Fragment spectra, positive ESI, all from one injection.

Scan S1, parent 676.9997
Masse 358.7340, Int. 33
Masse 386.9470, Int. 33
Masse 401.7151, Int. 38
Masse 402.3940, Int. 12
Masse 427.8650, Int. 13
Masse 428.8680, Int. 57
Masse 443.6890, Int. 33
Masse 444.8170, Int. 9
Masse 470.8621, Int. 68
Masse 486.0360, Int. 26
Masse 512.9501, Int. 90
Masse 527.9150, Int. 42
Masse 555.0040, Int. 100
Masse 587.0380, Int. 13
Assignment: Likely inorganic or metal-containing ion. RT 3195 s.

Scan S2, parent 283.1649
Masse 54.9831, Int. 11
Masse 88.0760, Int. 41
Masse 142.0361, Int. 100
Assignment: Best ion formula, uncertain: C14H23N2O4+. This scan alone may not settle the call. RT 3195 s.
Peak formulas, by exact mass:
- 142.0361: C5H6N2O3+•
- 88.0760: C4H10NO+
Possible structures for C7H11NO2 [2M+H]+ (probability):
- 1-morpholin-4-ylprop-2-en-1-one, C=CC(=O)N1CCOCC1, p=0.24
- not listed, p=0.76

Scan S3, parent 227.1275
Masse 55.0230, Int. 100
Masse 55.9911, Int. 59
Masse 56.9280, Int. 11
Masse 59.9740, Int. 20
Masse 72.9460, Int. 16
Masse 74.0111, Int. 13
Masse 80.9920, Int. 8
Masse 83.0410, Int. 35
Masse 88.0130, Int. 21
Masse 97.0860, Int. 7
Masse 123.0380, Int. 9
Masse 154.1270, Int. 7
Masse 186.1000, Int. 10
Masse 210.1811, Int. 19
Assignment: Composition C12H19O4+; not identified further. This scan alone may not settle the call. Much of the strong signal is not assigned to this ion. RT 3195 s.

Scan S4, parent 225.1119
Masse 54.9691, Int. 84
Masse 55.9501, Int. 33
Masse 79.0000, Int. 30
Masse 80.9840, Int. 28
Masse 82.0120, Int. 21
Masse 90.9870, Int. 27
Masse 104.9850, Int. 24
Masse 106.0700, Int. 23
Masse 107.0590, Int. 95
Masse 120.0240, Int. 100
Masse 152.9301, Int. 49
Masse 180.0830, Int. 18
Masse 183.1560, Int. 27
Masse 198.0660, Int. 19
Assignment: Composition C12H17O4+; not identified further. This scan alone may not settle the call. Much of the strong signal is not assigned to this ion. RT 3195 s.

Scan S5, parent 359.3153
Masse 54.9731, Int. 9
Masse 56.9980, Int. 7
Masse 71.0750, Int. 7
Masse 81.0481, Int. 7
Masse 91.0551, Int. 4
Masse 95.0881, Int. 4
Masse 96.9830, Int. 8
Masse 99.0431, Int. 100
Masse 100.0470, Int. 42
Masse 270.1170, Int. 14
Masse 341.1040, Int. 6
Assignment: Best ion formula, uncertain: C21H43O4+. RT 3195 s.
Peak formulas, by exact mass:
- 99.0431: C5H7O2+

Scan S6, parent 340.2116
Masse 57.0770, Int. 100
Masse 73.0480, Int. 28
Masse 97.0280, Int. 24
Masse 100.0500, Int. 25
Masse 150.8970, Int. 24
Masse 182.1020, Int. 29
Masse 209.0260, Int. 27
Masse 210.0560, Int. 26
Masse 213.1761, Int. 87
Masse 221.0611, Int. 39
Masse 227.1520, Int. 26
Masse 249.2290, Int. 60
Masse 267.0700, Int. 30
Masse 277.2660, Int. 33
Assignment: No confident match or formula. RT 3195 s.

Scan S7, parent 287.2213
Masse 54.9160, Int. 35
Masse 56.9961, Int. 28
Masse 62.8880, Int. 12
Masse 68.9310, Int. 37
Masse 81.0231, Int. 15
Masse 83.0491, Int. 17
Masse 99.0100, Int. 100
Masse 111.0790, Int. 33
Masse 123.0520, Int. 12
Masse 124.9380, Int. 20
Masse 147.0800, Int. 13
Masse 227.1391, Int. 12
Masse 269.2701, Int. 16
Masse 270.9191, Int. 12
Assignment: No annotation. RT 3195 s.

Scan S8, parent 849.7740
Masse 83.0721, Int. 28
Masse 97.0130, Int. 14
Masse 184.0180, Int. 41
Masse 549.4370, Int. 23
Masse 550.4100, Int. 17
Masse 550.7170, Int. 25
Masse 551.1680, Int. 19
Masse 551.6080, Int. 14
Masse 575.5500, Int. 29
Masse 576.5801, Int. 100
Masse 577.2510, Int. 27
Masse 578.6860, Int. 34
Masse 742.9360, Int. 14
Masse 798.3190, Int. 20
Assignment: Best ion formula, uncertain: C53H102NO6+. What was isolated is the M+1 isotope of that ion. RT 3195 s.

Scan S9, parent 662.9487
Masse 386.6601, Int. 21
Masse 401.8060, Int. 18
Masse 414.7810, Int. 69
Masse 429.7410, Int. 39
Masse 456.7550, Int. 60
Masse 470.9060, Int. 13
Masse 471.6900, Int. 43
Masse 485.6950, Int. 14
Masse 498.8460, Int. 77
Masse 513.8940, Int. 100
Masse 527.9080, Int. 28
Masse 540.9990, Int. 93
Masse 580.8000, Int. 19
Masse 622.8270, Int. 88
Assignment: Likely inorganic or metal-containing ion. RT 3196 s.

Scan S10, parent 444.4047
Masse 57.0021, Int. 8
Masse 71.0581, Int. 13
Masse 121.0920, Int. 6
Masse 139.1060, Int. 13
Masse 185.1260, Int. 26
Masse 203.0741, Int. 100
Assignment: Composition C26H54NO4+; not identified further. This scan alone may not settle the call. RT 3196 s.

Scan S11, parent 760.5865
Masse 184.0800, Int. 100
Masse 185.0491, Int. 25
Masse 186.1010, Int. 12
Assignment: Composition C42H83NO8P+; not identified further. This scan alone may not settle the call. RT 3196 s.

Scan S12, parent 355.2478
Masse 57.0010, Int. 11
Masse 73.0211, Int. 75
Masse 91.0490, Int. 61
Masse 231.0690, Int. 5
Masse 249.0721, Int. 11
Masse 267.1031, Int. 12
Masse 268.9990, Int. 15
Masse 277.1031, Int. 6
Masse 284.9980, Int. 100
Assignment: Best ion formula, uncertain: C20H35O5+. This ion alone may not settle the call. Much of the strong signal is not assigned to this ion. RT 3196 s.

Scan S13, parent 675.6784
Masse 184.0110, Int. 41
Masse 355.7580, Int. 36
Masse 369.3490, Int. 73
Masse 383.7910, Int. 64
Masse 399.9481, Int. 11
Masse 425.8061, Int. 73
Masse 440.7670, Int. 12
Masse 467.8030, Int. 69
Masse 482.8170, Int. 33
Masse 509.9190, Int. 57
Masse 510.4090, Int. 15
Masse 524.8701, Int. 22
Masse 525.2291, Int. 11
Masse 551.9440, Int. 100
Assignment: Likely inorganic or metal-containing ion. RT 3196 s.

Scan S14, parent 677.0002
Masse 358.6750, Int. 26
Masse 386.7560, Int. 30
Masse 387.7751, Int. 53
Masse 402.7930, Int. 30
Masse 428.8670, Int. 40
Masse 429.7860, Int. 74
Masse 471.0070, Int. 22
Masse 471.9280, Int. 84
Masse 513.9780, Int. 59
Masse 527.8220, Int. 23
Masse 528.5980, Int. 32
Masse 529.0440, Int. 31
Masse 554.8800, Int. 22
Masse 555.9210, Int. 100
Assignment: Likely inorganic or metal-containing ion. RT 3196 s.

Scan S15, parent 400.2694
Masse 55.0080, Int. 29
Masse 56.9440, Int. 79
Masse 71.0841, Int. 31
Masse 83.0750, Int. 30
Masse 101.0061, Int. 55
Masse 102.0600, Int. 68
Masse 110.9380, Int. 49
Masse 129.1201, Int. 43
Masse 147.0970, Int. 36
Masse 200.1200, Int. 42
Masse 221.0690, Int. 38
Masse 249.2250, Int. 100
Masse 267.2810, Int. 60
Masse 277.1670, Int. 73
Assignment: Best ion formula, uncertain: C21H38NO6+. This scan alone may not settle the call. Much of the strong signal is not assigned to this ion. RT 3196 s.

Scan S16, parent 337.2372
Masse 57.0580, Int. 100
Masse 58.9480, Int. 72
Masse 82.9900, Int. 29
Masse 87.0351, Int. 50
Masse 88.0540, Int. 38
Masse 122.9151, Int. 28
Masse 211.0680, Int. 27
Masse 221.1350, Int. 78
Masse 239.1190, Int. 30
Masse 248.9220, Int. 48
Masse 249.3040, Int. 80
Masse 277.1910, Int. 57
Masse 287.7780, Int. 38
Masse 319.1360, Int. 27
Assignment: Best ion formula, uncertain: C20H33O4+. Much of the strong signal is not assigned to this ion. RT 3197 s.

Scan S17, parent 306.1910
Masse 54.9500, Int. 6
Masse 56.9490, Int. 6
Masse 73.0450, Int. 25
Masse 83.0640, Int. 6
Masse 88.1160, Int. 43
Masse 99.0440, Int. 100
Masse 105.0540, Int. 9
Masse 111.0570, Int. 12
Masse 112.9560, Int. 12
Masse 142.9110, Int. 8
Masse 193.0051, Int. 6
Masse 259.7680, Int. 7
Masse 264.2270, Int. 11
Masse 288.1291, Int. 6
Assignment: Best ion formula, uncertain: C14H28NO6+. RT 3197 s.

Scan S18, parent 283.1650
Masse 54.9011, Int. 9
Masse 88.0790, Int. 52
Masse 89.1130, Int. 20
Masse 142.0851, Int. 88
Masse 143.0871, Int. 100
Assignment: Best ion formula, uncertain: C14H23N2O4+. This scan alone may not settle the call. Much of the strong signal is not assigned to this ion. RT 3197 s.

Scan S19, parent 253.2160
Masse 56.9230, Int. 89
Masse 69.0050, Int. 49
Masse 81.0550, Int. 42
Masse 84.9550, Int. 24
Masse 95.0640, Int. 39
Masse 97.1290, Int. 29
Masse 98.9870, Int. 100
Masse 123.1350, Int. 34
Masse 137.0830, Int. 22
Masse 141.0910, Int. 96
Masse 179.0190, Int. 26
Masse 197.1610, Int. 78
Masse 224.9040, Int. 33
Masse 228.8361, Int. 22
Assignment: Best ion formula, uncertain: C16H29O2+. Much of the strong signal is not assigned to this ion. RT 3197 s.

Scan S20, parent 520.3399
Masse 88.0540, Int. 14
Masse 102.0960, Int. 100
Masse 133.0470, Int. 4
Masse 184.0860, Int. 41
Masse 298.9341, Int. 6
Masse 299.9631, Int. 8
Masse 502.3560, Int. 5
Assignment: Best ion formula, uncertain: C26H51NO7P+. This scan alone may not settle the call. Much of the strong signal is not assigned to this ion. RT 3197 s.

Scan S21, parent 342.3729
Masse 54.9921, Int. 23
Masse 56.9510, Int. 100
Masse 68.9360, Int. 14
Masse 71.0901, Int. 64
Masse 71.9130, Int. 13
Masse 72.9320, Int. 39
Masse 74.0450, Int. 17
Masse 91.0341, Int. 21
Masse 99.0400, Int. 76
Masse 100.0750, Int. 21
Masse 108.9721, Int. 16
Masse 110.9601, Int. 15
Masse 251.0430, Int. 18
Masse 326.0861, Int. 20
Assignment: Unassigned. RT 3197 s.

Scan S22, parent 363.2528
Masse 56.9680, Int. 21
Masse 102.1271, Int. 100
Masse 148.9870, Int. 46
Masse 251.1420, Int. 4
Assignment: Composition C22H35O4+; not identified further. This scan alone may not settle the call. Much of the strong signal is not assigned to this ion. RT 3197 s.

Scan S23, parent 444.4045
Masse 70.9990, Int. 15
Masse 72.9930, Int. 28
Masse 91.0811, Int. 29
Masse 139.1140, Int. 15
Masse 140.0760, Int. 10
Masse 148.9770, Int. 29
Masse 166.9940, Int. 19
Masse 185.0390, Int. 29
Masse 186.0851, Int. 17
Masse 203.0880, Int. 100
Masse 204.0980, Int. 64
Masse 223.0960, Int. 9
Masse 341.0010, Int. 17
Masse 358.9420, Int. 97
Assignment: Composition C26H54NO4+; not identified further. This scan alone may not settle the call. Much of the strong signal is not assigned to this ion. RT 3197 s.

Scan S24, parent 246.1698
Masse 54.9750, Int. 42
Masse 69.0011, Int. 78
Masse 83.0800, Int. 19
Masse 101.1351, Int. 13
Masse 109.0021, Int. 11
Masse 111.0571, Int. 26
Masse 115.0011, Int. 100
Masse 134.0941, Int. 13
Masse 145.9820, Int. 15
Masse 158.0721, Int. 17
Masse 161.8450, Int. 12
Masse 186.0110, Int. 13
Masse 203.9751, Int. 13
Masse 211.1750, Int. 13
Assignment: Best ion formula, uncertain: C12H24NO4+. This scan alone may not settle the call. Much of the strong signal is not assigned to this ion. RT 3198 s.

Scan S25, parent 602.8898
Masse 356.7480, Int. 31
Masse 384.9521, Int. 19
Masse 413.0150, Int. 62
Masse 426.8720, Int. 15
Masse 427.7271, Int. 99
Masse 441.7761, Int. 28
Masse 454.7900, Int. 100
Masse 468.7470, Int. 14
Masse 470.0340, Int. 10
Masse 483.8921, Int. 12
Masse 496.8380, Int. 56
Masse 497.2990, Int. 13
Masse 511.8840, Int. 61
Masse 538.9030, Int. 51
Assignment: Likely inorganic or metal-containing ion. RT 3198 s.

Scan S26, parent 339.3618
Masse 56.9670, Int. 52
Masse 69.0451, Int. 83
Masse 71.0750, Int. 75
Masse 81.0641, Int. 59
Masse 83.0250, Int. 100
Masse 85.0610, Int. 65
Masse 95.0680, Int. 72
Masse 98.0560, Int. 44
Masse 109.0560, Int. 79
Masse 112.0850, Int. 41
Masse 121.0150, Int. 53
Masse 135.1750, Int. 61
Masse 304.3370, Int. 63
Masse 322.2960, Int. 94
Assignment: Not annotated. RT 3198 s.

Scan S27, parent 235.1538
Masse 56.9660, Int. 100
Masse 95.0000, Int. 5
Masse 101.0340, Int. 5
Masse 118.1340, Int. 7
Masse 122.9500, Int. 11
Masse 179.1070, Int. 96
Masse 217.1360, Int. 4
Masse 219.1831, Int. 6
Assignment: Unknown. RT 3198 s.

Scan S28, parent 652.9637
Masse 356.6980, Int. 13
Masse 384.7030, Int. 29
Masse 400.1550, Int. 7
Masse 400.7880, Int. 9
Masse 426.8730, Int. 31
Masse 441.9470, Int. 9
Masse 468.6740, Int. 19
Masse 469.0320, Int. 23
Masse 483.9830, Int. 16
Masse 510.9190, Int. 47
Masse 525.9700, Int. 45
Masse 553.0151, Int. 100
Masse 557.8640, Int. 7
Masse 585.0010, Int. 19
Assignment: Likely inorganic or metal-containing ion. RT 3198 s.

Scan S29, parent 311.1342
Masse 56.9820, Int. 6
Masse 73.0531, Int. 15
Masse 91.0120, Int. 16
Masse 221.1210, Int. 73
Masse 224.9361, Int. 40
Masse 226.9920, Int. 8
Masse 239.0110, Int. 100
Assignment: Likely siloxane background ion. This scan alone may not settle the call. RT 3198 s.

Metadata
Organism or sample type: Homo sapiens
MS platform: Orbitrap Eclipse
Material: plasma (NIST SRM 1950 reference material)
Method: MS/MS in quadrupole linear ion trap
Dataset: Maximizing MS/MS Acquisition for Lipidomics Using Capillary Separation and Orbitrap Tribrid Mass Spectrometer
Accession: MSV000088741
